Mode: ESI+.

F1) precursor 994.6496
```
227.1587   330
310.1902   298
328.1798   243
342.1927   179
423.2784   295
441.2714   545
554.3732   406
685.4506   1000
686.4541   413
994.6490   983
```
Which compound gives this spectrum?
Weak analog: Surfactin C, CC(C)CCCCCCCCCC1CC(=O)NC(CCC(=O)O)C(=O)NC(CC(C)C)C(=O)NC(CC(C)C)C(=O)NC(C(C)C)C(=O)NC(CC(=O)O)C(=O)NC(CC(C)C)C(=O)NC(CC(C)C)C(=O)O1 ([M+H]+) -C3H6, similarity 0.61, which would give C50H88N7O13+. Observed at 5.8 min.

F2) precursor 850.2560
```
223.0470   224 "C10H9NO5+•"
284.9979   230
299.0491   401
355.0610   1000
356.0620   364
357.0584   219
359.0209   391
360.0191   131 "C12H10NO12+"
371.0930   312
429.0828   255 "C21H17O10+"
```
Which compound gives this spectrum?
Best ion formula, uncertain: C42H44NO18+. This ion alone may not settle the call. Observed at 7.7 min.

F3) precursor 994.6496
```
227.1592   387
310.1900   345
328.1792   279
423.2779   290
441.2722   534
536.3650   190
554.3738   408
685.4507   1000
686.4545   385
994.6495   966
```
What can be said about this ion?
No confident match or formula. Observed at 5.9 min.

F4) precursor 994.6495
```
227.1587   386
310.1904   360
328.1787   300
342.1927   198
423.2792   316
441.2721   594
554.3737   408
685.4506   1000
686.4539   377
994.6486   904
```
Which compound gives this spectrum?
Unassigned. Observed at 5.8 min.

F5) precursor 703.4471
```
439.1965   122
495.2612   738
496.2678   103
551.3284   926 "C34H48O4P+"
607.3901   1000
608.3915   83
663.4540   385 "C42H64O4P+ (loss of HNaO)"
664.4387   45
701.4110   161
```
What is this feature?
Best ion formula, uncertain: C42H65NaO5P+. Observed at 8.4 min.

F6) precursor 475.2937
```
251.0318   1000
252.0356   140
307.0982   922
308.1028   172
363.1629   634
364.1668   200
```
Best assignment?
Best ion formula, uncertain: C26H35N8O+. This ion alone may not settle the call. Some main peaks are unassigned, so the spectrum may be mixed. Observed at 5.9 min.

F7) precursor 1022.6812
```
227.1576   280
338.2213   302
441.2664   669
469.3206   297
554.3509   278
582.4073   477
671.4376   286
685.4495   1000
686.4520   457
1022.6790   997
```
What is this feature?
Unknown. Observed at 6.6 min.

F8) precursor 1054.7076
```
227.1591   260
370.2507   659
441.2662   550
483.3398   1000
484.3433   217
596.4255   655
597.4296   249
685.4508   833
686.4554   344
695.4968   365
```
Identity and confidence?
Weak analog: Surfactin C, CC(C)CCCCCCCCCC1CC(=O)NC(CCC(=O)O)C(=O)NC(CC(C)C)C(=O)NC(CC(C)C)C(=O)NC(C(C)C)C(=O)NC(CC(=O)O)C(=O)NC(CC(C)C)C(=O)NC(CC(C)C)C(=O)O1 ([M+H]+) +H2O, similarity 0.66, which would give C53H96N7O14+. Observed at 5.9 min.

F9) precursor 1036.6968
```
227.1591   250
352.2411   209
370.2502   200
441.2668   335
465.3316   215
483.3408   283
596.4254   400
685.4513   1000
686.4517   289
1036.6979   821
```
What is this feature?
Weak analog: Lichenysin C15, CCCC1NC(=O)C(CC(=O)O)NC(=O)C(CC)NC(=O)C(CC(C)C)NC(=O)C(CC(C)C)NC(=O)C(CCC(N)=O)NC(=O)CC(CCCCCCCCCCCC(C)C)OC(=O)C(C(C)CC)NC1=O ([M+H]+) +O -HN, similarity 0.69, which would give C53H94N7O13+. Observed at 6.9 min.

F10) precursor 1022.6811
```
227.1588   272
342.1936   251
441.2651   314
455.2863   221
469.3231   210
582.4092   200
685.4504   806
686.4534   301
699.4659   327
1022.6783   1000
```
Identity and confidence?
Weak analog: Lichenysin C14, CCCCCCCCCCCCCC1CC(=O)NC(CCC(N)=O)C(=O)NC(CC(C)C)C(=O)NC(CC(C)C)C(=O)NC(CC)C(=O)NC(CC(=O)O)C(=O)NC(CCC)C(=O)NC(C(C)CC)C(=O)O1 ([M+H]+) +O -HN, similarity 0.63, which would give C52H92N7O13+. Observed at 6.1 min.

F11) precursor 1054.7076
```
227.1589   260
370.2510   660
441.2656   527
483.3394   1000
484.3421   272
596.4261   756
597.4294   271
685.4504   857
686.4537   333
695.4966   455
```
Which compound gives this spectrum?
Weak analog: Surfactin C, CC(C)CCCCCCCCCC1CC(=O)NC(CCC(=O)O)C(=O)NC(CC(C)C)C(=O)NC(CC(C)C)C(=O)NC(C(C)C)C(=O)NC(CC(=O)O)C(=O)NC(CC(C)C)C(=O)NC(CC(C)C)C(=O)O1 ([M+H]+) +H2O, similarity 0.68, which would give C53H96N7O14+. Observed at 5.7 min.

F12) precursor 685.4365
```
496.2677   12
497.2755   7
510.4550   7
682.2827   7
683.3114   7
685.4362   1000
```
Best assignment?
Composition C42H63NaO4P+; not identified further. This ion alone may not settle the call. Observed at 7.3 min.

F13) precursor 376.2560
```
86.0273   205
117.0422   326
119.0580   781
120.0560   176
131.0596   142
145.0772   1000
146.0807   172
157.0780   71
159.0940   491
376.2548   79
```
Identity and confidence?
No annotation. Observed at 5.7 min.

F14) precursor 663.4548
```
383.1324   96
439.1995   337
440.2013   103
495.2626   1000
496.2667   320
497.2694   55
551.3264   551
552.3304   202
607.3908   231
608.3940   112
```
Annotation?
Composition C42H64O4P+; not identified further. This scan alone may not settle the call. Observed at 8.3 min.

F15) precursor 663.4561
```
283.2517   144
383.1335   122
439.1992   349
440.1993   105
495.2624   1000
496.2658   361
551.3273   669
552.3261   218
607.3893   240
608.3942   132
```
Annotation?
Composition C42H64O4P+; not identified further. This scan alone may not settle the call. Observed at 8.3 min.

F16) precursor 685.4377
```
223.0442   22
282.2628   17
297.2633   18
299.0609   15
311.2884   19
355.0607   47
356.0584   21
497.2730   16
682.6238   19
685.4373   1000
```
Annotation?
Best ion formula, uncertain: C42H63NaO4P+. This ion alone may not settle the call. Observed at 7.5 min.

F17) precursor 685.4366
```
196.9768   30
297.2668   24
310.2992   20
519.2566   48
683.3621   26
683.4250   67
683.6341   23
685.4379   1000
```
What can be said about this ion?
Composition C42H63NaO4P+; not identified further. This ion alone may not settle the call. Observed at 8.2 min.

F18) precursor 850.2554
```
223.0466   156 "C10H9NO5+•"
284.9978   253
299.0493   476
355.0591   1000
356.0631   368
357.0577   235
359.0211   552
360.0186   162 "C12H10NO12+"
371.0926   272 "C23H15O5+"
429.0818   171 "C21H17O10+"
```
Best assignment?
Best ion formula, uncertain: C42H44NO18+. This ion alone may not settle the call. Observed at 7.7 min.

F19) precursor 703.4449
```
400.9677   63
439.1959   189
495.2631   973 "C28H41NaO4P+"
496.2706   121 "C28H42NaO4P+•"
551.3263   1000 "C32H49NaO4P+"
552.3317   102
607.3875   707 "C36H57NaO4P+ (loss of C6H8O)"
608.3992   66
663.4536   539
701.4122   189
```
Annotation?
Best ion formula, uncertain: C42H65NaO5P+. Observed at 8.5 min.

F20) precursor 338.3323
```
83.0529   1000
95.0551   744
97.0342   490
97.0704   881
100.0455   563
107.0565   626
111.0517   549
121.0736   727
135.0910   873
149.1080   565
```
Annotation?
No confident match or formula. Observed at 6.9 min.

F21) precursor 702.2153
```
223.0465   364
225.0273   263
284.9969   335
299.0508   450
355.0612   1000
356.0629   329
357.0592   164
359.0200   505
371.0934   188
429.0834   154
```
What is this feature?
Tentative formulas, best first: C32H36N3O15+ 0.15. Observed at 6.9 min.

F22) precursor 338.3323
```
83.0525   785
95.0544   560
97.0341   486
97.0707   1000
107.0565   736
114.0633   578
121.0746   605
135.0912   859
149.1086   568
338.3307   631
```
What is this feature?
Low-mass fragments fit 135.0912 C8H11N2+. Observed at 6.8 min.

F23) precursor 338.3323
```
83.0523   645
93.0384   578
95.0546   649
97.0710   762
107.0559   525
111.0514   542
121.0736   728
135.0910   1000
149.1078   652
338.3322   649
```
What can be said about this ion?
Not annotated. Observed at 6.7 min.

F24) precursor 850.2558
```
223.0468   235 "C10H9NO5+•"
284.9967   180 "C6H7NO12+•"
299.0499   422
355.0612   1000
356.0621   300
357.0595   219 "C18H13O8+"
359.0204   379
371.0925   337 "C23H15O5+"
372.0941   135
429.0816   245 "C21H17O10+"
```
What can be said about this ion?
Best ion formula, uncertain: C42H44NO18+. This ion alone may not settle the call. Observed at 7.6 min.

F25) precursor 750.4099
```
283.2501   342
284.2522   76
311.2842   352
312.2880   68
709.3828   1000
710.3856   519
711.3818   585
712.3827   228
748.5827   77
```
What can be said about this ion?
Unassigned. Observed at 8.0 min.

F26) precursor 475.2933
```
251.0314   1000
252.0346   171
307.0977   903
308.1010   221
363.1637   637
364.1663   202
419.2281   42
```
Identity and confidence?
Best ion formula, uncertain: C26H35N8O+. This ion alone may not settle the call. Some main peaks are unassigned, so the spectrum may be mixed. Observed at 5.9 min.

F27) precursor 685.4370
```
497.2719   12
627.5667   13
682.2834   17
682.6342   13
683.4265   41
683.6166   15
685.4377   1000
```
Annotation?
Composition C42H63NaO4P+; not identified further. This ion alone may not settle the call. Observed at 8.2 min.

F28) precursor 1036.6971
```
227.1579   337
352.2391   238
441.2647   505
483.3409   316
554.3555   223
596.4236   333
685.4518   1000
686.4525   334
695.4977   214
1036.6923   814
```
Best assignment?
Unknown. Observed at 6.9 min.

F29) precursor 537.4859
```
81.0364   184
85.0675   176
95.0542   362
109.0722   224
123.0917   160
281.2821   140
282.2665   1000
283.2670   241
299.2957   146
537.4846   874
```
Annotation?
Low-mass fragments fit 123.0917 C7H11N2+. Observed at 7.4 min.

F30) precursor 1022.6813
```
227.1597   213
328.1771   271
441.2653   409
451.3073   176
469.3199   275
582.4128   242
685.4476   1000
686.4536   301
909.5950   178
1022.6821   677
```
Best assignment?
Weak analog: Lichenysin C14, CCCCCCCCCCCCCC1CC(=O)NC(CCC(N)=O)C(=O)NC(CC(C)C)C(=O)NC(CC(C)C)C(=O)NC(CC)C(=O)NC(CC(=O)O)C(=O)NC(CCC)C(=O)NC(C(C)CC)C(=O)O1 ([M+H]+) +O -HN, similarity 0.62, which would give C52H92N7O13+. Observed at 6.7 min.

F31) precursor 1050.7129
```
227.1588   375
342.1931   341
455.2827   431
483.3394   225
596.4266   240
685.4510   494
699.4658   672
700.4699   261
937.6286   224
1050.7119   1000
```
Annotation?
Unassigned. Observed at 6.4 min.

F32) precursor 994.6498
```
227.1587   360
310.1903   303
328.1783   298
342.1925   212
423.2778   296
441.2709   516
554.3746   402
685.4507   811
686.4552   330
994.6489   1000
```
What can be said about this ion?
Unknown. Observed at 5.9 min.

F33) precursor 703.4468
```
439.1999   219 "C24H33NaO4P+"
495.2625   939 "C28H41NaO4P+"
496.2583   62
551.3282   915 "C34H48O4P+"
607.3913   1000 "C38H56O4P+ (loss of C4H9NaO)"
608.4044   60
663.4539   515 "C42H64O4P+ (loss of HNaO)"
701.4023   183
```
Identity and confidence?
Best ion formula, uncertain: C42H65NaO5P+. Observed at 8.4 min.

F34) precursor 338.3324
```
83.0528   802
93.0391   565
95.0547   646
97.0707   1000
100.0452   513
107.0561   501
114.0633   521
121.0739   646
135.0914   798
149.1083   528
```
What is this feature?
Low-mass fragments fit 135.0914 C8H11N2+. Observed at 6.8 min.

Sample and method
Organism: Micrococcus sp.
Instrument: impact HD
Study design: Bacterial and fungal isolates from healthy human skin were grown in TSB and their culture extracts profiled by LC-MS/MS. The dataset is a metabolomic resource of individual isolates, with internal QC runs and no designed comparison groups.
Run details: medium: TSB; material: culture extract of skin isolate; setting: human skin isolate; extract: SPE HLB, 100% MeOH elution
Project: Human Skin Microbiome Isolates
